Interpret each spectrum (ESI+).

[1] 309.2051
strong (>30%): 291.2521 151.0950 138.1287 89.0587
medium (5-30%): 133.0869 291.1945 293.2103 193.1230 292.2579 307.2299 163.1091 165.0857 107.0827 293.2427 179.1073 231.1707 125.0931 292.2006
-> Ion formula C18H29O4+; adduct and structure open. This scan alone may not settle the call. Some main peaks are unassigned, so the spectrum may be mixed. RT = 6.2 min

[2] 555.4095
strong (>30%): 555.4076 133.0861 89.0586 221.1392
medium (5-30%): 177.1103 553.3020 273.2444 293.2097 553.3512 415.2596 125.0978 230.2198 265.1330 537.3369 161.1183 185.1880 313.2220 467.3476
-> Ion formula probably C28H59O10+. This scan alone may not settle the call. RT = 6.3 min

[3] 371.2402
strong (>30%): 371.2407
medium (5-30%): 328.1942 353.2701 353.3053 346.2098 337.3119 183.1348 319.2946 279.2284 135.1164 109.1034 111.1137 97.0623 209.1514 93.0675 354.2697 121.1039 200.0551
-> Ion formula C18H36NaO6+; adduct and structure open. This ion alone may not settle the call. RT = 6.3 min

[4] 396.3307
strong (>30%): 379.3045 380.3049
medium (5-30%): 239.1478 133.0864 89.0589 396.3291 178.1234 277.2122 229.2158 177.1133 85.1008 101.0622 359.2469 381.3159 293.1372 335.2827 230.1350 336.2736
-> C20H46NO6+; most likely C20H42O6 as [M+NH4]+. No structure assigned. Class: Organooxygen compounds. This scan alone may not settle the call. Estimated probability 0.92. RT = 6.3 min.
Peak formulas, by exact mass: m/z 85.1008 C6H13+; m/z 89.0589 C4H9O2+; m/z 133.0864 C6H13O3+; m/z 178.1234 C11H16NO+; m/z 239.1478 C10H23O6+ loss of C10H23N; m/z 336.2736 C17H38NO5+ loss of C3H8O; m/z 379.3045 C20H43O6+ loss of NH3; m/z 396.3291 C20H46NO6+ precursor
Candidates for C20H42O6 [M+NH4]+, with the chance of each: 2-[2-[2-[2-(2-decoxyethoxy)ethoxy]ethoxy]ethoxy]ethanol, CCCCCCCCCCOCCOCCOCCOCCOCCO, p=31%; CC(C)CCCCCCCOCCOCCOCCOCCOCCO, p=10%; CCCCCCC(C)CCOCCOCCOCCOCCOCCO, p=5%; CCCCC(C)CCCCOCCOCCOCCOCCOCCO, p=5%; CCCCCCCC(C)COCCOCCOCCOCCOCCO, p=4%; not listed, p=45%

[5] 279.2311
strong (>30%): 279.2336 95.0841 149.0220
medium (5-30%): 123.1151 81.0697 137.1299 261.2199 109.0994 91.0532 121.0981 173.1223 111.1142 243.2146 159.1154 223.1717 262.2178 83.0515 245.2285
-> Ion formula probably C18H31O2+. Some main peaks are unassigned, so the spectrum may be mixed. RT = 6.3 min

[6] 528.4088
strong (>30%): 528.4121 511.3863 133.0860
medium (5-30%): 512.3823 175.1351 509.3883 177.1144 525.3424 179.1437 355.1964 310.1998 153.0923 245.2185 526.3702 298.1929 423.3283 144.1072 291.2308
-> Ion formula probably C26H58NO9+. This scan alone may not settle the call. RT = 6.3 min

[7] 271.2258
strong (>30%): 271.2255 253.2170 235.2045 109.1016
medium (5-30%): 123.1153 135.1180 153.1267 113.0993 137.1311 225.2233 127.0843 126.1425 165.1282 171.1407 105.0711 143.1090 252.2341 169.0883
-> Ion formula probably C16H31O3+. RT = 6.3 min

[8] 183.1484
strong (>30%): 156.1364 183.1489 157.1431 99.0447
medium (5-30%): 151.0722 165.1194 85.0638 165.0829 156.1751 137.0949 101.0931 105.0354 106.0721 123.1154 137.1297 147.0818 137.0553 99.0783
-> Ion formula probably C10H19N2O+. This scan alone may not settle the call. Some main peaks are unassigned, so the spectrum may be mixed. RT = 6.3 min

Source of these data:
Listed for the study as a whole: Homo sapiens, environmental samples
Mass spectrometer: maXis
Preparation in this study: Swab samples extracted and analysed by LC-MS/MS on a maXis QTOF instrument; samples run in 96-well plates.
Material: house floor surface
Study: Amazon skin and environmental samples
